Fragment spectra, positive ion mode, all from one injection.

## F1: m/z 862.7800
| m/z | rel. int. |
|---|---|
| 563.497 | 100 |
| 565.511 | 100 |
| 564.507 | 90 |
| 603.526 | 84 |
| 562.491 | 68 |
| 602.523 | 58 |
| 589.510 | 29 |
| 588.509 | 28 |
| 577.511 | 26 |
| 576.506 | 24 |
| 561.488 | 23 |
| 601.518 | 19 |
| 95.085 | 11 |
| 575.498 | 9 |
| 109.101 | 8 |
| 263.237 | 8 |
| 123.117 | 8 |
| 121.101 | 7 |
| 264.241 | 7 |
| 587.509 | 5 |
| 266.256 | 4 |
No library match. No confident formula. Low-mass fragments fit 123.117 C9H15+, 121.101 C9H13+, 109.101 C8H13+, 95.085 C7H11+. tR 27.4 min.

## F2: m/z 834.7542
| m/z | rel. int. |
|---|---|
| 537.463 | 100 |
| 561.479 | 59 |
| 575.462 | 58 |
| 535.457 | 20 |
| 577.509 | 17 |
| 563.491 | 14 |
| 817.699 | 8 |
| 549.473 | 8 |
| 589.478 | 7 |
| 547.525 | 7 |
The ion is C52H100NO6+. Some main peaks are unassigned, so the spectrum may be mixed. tR 27.5 min.

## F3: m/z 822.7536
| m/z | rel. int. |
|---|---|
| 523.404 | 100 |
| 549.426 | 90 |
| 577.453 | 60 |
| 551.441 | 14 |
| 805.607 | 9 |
The ion is C51H100NO6+. A better scan would help confirm this. Some main peaks are unassigned, so the spectrum may be mixed. tR 27.6 min.

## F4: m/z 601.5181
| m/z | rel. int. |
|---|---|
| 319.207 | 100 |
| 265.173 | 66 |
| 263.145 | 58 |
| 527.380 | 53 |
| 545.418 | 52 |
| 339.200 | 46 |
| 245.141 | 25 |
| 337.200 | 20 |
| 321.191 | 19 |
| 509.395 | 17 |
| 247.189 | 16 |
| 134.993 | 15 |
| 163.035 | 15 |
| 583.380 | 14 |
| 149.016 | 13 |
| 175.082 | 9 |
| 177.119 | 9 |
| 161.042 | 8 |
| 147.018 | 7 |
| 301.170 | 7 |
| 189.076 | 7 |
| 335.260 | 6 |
Tentative composition C39H69O4+. A better scan would help confirm this. Some main peaks are unassigned, so the spectrum may be mixed. tR 27.7 min.

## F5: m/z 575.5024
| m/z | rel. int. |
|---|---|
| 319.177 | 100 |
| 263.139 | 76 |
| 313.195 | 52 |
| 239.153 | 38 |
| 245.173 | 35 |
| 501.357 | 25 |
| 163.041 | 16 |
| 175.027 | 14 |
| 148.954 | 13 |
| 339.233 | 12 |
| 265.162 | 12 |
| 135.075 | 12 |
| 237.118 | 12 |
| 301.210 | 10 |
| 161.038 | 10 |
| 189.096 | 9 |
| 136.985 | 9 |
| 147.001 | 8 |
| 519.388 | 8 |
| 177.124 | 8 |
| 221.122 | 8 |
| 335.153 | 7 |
The ion is C37H67O4+. A better scan would help confirm this. Some main peaks are unassigned, so the spectrum may be mixed. tR 27.7 min.

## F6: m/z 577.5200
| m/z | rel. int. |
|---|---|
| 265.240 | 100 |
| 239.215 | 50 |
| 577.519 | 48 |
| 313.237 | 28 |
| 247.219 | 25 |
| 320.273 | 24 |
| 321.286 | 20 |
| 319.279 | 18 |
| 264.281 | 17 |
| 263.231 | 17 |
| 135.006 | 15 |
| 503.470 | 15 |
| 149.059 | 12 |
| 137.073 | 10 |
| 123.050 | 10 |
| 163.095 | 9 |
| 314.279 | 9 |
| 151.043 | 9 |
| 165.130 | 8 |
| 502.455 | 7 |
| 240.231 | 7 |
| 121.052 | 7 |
The ion is C37H69O4+. A better scan would help confirm this. Some main peaks are unassigned, so the spectrum may be mixed. tR 27.7 min.

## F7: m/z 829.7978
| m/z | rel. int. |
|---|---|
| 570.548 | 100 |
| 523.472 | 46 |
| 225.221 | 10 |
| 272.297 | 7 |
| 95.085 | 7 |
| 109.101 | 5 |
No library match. No confident formula. Low-mass fragments fit 109.101 C8H13+, 95.085 C7H11+. tR 27.7 min.

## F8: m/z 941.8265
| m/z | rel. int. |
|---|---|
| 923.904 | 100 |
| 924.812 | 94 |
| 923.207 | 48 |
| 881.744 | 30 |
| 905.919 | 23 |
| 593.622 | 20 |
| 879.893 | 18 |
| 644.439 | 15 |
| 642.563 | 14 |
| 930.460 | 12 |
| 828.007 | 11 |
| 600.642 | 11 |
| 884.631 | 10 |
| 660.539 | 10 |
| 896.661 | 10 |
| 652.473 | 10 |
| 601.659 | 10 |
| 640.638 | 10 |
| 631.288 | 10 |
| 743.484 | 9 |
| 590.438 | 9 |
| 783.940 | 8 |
Tentative composition C59H109N2O6+. This ion alone may not settle the call. tR 27.7 min.

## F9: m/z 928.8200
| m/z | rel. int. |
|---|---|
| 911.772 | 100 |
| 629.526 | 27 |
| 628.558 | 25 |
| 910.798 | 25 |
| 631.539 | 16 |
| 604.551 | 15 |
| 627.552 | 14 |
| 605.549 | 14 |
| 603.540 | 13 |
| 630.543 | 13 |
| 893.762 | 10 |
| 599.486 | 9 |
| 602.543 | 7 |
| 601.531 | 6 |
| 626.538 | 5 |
Tentative composition C59H108NO6+. What was isolated is the M+2 isotope of that ion. tR 27.8 min.

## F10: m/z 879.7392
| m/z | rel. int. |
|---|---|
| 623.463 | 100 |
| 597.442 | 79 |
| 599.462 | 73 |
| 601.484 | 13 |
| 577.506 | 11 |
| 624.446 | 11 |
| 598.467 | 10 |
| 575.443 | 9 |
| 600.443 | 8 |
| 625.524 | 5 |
The ion is C55H100NaO6+. A better scan would help confirm this. tR 27.8 min.

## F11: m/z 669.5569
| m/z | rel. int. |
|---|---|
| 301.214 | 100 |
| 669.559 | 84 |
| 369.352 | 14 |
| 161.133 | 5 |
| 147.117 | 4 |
Tentatively the lipid CE 18:3 (C45H74O2, [M+Na]+). tR 27.9 min.
Annotated peaks: 147.117 C11H15+; 161.133 C12H17+; 301.214 C18H30NaO2+; 369.352 C27H45+; 669.559 precursor

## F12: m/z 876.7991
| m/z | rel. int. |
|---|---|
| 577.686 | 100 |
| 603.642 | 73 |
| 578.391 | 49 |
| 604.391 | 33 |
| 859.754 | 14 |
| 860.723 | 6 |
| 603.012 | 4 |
Tentative composition C55H106NO6+. tR 28.0 min.

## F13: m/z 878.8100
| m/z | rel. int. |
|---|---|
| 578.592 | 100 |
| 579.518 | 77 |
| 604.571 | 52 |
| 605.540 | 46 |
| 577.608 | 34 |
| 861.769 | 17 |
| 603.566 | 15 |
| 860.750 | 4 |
Tentative composition C55H106NO6+. What was isolated is the M+2 isotope of that ion. tR 28.0 min.

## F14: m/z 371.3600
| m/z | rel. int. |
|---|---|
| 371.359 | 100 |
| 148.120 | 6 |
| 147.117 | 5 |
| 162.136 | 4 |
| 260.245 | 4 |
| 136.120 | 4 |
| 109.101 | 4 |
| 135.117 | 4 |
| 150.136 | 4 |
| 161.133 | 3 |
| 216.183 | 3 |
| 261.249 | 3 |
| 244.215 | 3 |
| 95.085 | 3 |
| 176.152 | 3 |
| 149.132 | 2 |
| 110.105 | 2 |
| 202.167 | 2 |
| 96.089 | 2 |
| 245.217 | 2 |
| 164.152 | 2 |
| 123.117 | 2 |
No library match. No confident formula. Low-mass fragments fit 161.133 C12H17+, 149.132 C11H17+, 147.117 C11H15+, 135.117 C10H15+, 123.117 C9H15+, 109.101 C8H13+, 95.085 C7H11+. tR 28.0 min.

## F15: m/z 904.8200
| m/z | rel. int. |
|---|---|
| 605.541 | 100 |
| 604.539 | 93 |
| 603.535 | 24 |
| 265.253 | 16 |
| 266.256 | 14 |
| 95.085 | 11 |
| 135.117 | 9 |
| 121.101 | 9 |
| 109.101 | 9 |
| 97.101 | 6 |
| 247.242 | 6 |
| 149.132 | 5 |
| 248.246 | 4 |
The ion is C57H108NO6+. What was isolated is the M+2 isotope of that ion. tR 28.1 min.

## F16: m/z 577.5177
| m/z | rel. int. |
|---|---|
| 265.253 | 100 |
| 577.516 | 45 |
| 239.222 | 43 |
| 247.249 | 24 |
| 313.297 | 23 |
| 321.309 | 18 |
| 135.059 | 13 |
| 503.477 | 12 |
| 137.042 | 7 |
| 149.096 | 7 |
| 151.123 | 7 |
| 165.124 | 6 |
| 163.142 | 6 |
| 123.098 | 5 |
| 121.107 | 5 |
Tentative composition C37H69O4+. A better scan would help confirm this. tR 28.1 min.

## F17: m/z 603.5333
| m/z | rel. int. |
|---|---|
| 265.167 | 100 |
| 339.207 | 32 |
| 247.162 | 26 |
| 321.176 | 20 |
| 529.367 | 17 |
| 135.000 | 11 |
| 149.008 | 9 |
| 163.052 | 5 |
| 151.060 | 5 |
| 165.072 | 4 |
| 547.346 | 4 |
Tentative composition C39H71O4+. A better scan would help confirm this. Some main peaks are unassigned, so the spectrum may be mixed. tR 28.1 min.

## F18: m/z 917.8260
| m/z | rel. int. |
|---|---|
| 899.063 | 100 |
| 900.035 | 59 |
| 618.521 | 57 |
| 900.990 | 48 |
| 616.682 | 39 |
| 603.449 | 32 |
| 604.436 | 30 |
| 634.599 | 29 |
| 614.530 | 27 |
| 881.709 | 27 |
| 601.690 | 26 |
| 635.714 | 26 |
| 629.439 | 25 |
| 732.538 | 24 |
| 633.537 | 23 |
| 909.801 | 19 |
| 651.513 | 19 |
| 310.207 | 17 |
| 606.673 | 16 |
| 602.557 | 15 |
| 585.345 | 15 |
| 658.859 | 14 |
Tentative composition C57H109N2O6+. This ion alone may not settle the call. Some main peaks are unassigned, so the spectrum may be mixed. tR 28.1 min.

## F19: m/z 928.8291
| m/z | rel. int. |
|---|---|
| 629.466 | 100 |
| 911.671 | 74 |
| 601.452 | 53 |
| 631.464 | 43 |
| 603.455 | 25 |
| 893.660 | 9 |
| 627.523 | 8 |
The ion is C59H110NO6+. A better scan would help confirm this. Some main peaks are unassigned, so the spectrum may be mixed. tR 28.1 min.

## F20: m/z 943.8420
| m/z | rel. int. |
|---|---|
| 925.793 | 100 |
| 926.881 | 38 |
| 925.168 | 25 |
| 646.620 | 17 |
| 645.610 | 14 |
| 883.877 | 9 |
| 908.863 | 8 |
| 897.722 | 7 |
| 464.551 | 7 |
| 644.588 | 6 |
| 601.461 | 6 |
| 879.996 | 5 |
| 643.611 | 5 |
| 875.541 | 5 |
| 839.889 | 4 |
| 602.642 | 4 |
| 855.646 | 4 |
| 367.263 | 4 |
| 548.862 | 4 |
The ion is C59H111N2O6+. This ion alone may not settle the call. Some main peaks are unassigned, so the spectrum may be mixed. tR 28.1 min.

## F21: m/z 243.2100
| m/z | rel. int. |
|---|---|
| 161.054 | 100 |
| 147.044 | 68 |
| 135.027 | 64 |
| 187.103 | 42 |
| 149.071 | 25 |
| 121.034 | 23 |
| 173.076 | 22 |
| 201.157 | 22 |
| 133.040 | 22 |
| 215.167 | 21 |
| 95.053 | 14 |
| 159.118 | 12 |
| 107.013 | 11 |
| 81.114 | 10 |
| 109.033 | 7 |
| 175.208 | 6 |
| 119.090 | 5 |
The ion is C18H27+. A better scan would help confirm this. Some main peaks are unassigned, so the spectrum may be mixed. tR 28.4 min.

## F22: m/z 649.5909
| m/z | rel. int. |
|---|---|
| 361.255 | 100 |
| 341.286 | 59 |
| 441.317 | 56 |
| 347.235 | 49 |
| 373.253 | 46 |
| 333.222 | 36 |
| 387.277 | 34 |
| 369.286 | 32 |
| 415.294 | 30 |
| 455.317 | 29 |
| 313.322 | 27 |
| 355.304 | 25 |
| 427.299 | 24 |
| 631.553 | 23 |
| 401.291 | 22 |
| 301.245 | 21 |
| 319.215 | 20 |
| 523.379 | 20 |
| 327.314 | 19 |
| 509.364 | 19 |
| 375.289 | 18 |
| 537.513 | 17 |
Tentative composition C45H77O2+. A better scan would help confirm this. Some main peaks are unassigned, so the spectrum may be mixed. tR 28.4 min.

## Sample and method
Organism: Homo sapiens
Mass spectrometer: LTQ Velos ETD
Method: LC-MS/MS lipidomics positive mode
Material: blood plasma
Clinical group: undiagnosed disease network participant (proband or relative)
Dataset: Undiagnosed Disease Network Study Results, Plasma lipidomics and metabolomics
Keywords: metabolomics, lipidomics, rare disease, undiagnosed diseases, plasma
